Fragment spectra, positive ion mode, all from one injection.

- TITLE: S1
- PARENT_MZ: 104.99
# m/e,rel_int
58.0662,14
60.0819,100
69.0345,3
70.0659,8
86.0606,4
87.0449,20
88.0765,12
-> No confident formula. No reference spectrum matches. It comes off at 14.1 min.

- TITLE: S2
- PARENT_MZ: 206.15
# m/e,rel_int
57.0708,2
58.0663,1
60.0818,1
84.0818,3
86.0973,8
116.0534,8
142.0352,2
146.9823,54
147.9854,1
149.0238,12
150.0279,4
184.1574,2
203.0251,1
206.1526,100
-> Fragments with one fitting formula: 86.0973 C5H12N+, 84.0818 C5H10N+. No confident formula. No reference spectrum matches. It comes off at 14.0 min.

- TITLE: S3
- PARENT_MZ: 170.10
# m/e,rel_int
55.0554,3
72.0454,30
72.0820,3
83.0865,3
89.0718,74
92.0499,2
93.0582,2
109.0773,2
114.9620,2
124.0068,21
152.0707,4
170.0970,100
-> No confident formula. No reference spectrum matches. It comes off at 14.0 min.

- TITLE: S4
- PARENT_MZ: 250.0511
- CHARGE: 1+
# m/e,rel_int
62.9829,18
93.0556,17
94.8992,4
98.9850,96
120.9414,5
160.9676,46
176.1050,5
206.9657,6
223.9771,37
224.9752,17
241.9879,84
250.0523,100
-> Likely inorganic or metal-containing ion. (p = 0.80). It comes off at 13.7 min.

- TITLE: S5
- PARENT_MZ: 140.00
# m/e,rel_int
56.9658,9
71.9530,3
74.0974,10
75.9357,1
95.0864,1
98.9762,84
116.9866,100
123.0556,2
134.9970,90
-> Likely inorganic or metal-containing ion. (p = 0.80). It comes off at 14.0 min.

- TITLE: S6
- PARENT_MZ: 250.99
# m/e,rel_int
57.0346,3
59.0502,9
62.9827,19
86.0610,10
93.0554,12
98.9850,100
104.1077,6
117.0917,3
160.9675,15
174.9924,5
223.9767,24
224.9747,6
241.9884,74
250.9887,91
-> Likely inorganic or metal-containing ion. A better scan would help confirm this. (p = 0.78). It comes off at 13.7 min.

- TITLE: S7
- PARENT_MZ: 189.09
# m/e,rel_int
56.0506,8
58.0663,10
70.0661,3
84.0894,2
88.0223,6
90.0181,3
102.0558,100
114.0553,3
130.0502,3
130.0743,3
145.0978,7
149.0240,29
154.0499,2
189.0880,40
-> No confident formula. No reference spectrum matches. It comes off at 14.1 min.

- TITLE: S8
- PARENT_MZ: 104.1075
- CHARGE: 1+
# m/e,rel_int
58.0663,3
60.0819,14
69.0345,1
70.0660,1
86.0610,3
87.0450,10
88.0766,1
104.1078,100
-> Fragments with one fitting formula: 88.0766 C4H10NO+. No confident formula. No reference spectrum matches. It comes off at 13.7 min.

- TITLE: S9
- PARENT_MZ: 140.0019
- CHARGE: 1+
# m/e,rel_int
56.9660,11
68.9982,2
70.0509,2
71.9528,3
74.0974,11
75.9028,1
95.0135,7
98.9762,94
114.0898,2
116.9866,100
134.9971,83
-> Likely inorganic or metal-containing ion. (p = 0.80). It comes off at 13.7 min.

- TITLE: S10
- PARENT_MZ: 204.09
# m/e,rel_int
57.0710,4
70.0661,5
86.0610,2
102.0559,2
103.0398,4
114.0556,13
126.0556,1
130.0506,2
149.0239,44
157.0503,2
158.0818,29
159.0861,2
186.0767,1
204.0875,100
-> Fragments with one fitting formula: 70.0661 C4H8N+. No confident formula. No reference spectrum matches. It comes off at 13.8 min.

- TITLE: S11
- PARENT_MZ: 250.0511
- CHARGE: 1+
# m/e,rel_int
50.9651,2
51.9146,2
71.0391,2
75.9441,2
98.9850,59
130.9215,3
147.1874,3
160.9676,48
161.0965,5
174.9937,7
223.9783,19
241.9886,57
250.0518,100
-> Likely inorganic or metal-containing ion. (p = 0.80). It comes off at 14.0 min.

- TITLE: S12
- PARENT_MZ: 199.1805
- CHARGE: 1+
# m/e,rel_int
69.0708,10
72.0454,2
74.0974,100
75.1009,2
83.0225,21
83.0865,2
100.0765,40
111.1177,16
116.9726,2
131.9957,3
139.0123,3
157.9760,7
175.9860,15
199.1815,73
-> Fragments with one fitting formula: 111.1177 C8H15+, 100.0765 C5H10NO+, 74.0974 C4H12N+, 69.0708 C5H9+. No confident formula. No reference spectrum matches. It comes off at 14.0 min.

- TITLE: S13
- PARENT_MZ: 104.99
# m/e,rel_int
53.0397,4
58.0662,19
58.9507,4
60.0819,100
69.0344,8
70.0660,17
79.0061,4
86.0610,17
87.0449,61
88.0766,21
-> No confident formula. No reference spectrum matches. It comes off at 13.7 min.

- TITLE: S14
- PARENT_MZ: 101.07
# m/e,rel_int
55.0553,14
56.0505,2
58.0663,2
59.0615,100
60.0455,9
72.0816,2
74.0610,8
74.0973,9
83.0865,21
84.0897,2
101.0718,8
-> Fragments with one fitting formula: 74.0610 C3H8NO+. No confident formula. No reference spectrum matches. It comes off at 14.2 min.

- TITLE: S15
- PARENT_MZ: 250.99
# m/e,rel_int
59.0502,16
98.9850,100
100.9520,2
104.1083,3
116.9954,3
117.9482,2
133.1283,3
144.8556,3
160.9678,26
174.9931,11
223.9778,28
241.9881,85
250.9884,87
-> Likely inorganic or metal-containing ion. (p = 0.80). It comes off at 14.1 min.

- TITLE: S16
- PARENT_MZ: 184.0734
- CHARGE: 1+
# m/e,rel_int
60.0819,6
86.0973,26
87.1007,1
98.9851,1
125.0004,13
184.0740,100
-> Fragments with one fitting formula: 86.0973 C5H12N+. No confident formula. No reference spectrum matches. It comes off at 14.0 min.

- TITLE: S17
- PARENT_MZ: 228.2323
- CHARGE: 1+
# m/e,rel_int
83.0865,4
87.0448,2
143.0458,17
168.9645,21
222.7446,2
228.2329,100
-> Fragments with one fitting formula: 83.0865 C6H11+. No confident formula. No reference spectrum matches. It comes off at 14.0 min.

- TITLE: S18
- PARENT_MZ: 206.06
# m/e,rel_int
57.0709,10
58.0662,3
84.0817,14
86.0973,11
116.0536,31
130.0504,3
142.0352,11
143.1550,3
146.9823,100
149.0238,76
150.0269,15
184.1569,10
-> Fragments with one fitting formula: 86.0973 C5H12N+, 84.0817 C5H10N+. No confident formula. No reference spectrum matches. It comes off at 13.9 min.

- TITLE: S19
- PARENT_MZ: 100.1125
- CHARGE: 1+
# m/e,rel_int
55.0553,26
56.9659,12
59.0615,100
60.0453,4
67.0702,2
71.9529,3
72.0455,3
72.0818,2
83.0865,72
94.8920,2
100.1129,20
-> Fragments with one fitting formula: 83.0865 C6H11+. No confident formula. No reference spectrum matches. It comes off at 13.7 min.

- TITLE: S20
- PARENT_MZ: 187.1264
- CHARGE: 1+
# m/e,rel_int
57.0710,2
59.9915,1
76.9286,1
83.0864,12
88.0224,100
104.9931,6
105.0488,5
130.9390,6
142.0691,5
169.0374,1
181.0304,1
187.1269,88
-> Fragments with one fitting formula: 83.0864 C6H11+. No confident formula. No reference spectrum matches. It comes off at 14.1 min.

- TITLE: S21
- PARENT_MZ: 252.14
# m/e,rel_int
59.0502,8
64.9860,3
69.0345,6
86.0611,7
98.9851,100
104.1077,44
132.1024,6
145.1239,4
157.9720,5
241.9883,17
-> Fragments with one fitting formula: 132.1024 C6H14NO2+, 104.1077 C5H14NO+, 86.0611 C4H8NO+, 69.0345 C4H5O+. No confident formula. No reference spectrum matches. It comes off at 13.8 min.

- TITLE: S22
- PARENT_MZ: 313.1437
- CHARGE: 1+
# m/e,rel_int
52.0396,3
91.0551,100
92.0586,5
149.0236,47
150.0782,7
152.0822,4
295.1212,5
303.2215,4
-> Fragments with one fitting formula: 150.0782 C6H8N5+, 91.0551 C7H7+. No confident formula. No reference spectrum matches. It comes off at 13.9 min.

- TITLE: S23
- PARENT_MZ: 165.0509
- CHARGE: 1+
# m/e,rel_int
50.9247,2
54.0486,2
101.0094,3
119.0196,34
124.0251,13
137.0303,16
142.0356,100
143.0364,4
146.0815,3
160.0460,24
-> Probably not a sample metabolite as such: magnesium adduct ion, MgC6H9N2O2+. (p = 0.94). It comes off at 13.7 min.

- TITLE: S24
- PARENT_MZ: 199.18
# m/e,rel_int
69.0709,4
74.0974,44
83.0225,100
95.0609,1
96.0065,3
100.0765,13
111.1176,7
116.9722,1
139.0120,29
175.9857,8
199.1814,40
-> Fragments with one fitting formula: 111.1176 C8H15+, 100.0765 C5H10NO+, 74.0974 C4H12N+. No confident formula. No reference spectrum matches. It comes off at 13.7 min.

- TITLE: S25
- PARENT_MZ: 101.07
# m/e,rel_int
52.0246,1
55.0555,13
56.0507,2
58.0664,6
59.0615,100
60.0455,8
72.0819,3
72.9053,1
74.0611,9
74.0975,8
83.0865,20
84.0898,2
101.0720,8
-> No confident formula. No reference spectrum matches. It comes off at 13.8 min.

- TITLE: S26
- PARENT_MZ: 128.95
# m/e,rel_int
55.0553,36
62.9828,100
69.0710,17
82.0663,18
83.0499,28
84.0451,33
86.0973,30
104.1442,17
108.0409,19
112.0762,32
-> No confident formula. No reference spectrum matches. It comes off at 13.9 min.

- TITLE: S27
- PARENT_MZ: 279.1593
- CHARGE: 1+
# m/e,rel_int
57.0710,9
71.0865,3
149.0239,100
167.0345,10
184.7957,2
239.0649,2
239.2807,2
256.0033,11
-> No confident formula. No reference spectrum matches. It comes off at 14.2 min.

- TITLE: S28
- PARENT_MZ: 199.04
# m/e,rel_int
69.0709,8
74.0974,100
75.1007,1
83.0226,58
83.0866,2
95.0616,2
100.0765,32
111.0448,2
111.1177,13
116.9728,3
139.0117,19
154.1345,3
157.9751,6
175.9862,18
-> No confident formula. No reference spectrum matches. It comes off at 13.8 min.

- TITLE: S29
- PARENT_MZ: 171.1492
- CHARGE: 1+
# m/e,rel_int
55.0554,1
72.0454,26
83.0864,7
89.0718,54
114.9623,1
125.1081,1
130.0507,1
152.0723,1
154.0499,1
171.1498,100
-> Fragments with one fitting formula: 89.0718 C3H9N2O+, 83.0864 C6H11+, 72.0454 C3H6NO+. No confident formula. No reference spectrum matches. It comes off at 14.1 min.

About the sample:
Species: Microbacterium_sp
Acquired on: Q Exactive
Preparation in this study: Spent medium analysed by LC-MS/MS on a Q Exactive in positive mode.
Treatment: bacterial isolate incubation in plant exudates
Method: Q Exactive, positive mode, LC-MS/MS
Material: spent medium
Strain: URHA0036
Dataset: Avena isolates exudates uptake
Keywords: Avena, isolates, exudates, uptake
Accession: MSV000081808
